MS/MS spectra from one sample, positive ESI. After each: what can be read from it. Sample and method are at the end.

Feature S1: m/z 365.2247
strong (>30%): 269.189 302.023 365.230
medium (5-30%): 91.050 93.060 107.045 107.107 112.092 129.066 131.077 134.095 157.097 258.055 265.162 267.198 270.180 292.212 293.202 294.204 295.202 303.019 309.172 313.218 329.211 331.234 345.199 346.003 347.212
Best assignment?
Low-mass fragments fit 134.095 C9H12N+. tR 6.9 min.

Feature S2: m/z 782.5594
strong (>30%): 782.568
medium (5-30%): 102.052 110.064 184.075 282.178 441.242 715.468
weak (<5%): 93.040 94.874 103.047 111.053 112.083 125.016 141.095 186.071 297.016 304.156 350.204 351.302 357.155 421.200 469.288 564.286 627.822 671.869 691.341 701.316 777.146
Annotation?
Best ion formula, uncertain: C44H81NO8P+. This scan alone may not settle the call. tR 7.7 min.

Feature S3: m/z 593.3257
strong (>30%): 343.165 345.176 [C14H25N4O6+] 593.332 [precursor]
medium (5-30%): 285.156 286.151 [C13H22N2O5+•] 344.170 [C19H24N2O4+•] 346.182 468.242 469.253 [C28H37O6+] 470.269 [C31H36NO3+] 591.314
weak (<5%): 112.094 113.085 126.086 250.304 269.125 271.135 283.138 [C12H19N4O4+] 284.148 300.228 328.154 364.981 365.233 411.241 439.247 465.241 466.206 494.990
Which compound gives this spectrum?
Likely formula C33H44N4O6 ([M+H]+, ion C33H45N4O6+). Likely class: Tetrapyrroles and derivatives. (p = 0.83). tR 7.1 min.
Structure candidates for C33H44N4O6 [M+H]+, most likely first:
CCC1=C(C)C(=O)NC1CC1=NC(=Cc2[nH]c(CC3NC(=O)C(CC)C3C)c(C)c2CCC(=O)O)C(CCC(=O)O)=C1C (in silico): 12%
CCC=C(C)C(Cc1[nH]c(C=C2N=C(CC3NC(=O)C(C)=C3CC)C(C)=C2CCC(=O)O)c(CCC(=O)O)c1C)NC=O: 4%
not listed: 84%

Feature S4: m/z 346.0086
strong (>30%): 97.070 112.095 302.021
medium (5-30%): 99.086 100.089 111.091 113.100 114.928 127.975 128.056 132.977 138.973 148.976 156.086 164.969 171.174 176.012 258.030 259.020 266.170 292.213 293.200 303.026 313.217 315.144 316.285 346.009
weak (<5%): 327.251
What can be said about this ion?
Precursor loses CO2 to 302.021. Low-mass fragments fit 111.091 C6H11N2+. tR 7.9 min.

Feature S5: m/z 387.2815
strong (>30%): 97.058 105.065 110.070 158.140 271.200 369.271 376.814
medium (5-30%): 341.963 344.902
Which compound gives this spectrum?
Precursor loses H2O to 369.271. Low-mass fragments fit 105.065 C3H9N2O2+. tR 3.2 min.

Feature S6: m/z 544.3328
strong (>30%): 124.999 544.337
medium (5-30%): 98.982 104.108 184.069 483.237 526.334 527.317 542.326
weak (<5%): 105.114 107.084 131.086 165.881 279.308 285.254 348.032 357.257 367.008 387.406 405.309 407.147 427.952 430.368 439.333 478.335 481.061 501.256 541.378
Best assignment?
Best ion formula, uncertain: C28H51NO7P+. tR 9.3 min.

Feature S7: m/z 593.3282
strong (>30%): 343.163 [C19H23N2O4+] 344.168 [C14H24N4O6+•] 593.329 [precursor]
medium (5-30%): 271.130 283.136 285.161 [C22H21+] 286.166 345.171 467.239 [C28H35O6+] 468.240 [C30H32N2O3+•] 469.256 [C28H37O6+] 470.253 [C27H36NO6+] 591.320
weak (<5%): 109.101 [C8H13+] 164.067 264.121 265.153 [C14H21N2O3+] 269.134 273.147 [C17H21O3+] 284.066 307.146 335.179 346.170 352.241 [C15H34N3O6+] 390.005 416.300 549.563 571.932
Annotation?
Best ion formula, uncertain: C33H45N4O6+. Likely class: Tetrapyrroles and derivatives. (p = 0.69). tR 8.3 min.
Structure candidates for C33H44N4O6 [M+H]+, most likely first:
Urobilinogen, CCC1=C(C)C(Cc2[nH]c(Cc3[nH]c(CC4NC(=O)C(C)=C4CC)c(C)c3CCC(=O)O)c(CCC(=O)O)c2C)NC1=O: 47%
not listed: 53%

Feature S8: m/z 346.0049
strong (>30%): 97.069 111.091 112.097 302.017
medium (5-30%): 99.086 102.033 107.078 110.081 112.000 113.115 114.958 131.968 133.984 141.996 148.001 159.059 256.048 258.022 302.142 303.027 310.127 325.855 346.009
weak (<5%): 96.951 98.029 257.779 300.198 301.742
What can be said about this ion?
Precursor loses CO2 to 302.017. Low-mass fragments fit 111.091 C6H11N2+, 102.033 C7H4N+. tR 5.0 min.

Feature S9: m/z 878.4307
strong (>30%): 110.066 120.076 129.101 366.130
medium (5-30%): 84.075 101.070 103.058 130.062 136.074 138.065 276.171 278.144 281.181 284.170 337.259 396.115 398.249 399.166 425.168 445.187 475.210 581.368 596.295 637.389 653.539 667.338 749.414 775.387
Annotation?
Low-mass fragments fit 138.065 C6H8N3O+, 101.070 C4H9N2O+. tR 7.7 min.

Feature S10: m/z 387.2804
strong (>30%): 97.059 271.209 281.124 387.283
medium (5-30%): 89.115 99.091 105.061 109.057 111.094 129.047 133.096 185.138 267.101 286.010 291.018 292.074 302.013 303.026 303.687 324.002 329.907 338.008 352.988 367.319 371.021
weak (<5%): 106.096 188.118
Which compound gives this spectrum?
Low-mass fragments fit 133.096 C5H13N2O2+, 106.096 C3H12N3O+, 99.091 C5H11N2+. tR 6.0 min.

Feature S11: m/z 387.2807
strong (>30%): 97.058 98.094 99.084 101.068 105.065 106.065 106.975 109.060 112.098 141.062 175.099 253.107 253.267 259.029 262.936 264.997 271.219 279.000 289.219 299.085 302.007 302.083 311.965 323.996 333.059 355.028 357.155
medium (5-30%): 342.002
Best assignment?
Low-mass fragments fit 106.065 C7H8N+, 105.065 C3H9N2O2+. tR 6.6 min.

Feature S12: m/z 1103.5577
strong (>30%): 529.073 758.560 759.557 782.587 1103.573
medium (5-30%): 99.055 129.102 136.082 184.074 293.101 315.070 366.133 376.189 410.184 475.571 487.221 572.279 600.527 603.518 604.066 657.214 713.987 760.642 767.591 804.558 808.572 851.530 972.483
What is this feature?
Low-mass fragments fit 129.102 C6H13N2O+, 99.055 C4H7N2O+. tR 8.4 min.

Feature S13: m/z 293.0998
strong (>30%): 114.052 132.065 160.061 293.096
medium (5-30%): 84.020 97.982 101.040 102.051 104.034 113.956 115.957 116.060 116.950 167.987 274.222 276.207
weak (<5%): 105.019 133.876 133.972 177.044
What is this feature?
Low-mass fragments fit 132.065 C5H10NO3+, 104.034 C3H6NO3+. tR 7.4 min.

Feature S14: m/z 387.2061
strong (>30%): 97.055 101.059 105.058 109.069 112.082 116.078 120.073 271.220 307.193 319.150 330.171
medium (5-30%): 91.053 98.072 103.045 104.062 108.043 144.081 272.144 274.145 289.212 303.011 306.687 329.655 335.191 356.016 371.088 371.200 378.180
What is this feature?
Low-mass fragments fit 144.081 C10H10N+, 91.053 C7H7+. Often a marker: 91.053 (benzyl or tropylium); isomers are possible. tR 5.4 min.

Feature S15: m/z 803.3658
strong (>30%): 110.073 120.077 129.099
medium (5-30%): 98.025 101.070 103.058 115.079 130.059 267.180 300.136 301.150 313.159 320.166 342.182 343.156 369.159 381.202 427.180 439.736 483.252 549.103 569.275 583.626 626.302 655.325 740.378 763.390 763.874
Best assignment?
Low-mass fragments fit 101.070 C4H9N2O+. tR 7.7 min.

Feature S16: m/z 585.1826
strong (>30%): 293.098 [C10H17N2O8+]
medium (5-30%): 114.049 132.066 294.097 [C14H16NO6+]
weak (<5%): 133.061 295.096 303.889 324.992 344.007 402.896 409.915 445.925 504.547 520.029 542.886
What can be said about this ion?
Best ion formula, uncertain: C20H33N4O16+. This ion alone may not settle the call. (p = 0.68). tR 3.9 min.

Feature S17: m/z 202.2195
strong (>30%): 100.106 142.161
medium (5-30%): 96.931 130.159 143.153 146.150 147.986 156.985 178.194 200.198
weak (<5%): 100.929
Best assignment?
No confident match or formula. tR 9.2 min.

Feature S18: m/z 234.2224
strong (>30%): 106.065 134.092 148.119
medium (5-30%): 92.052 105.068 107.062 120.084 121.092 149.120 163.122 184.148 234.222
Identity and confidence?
Low-mass fragments fit 106.065 C7H8N+. tR 7.6 min.

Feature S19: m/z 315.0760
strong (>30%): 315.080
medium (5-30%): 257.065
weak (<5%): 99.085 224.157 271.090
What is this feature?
Composition C10H16N2NaO8+; not identified further. This ion alone may not settle the call. tR 4.3 min.

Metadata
Source: Homo sapiens
Instrument: micrOTOF-Q II
Dataset: Study on the metabolomics and lipidomics approach of cells infected by SARS-CoV-2 virus
Repository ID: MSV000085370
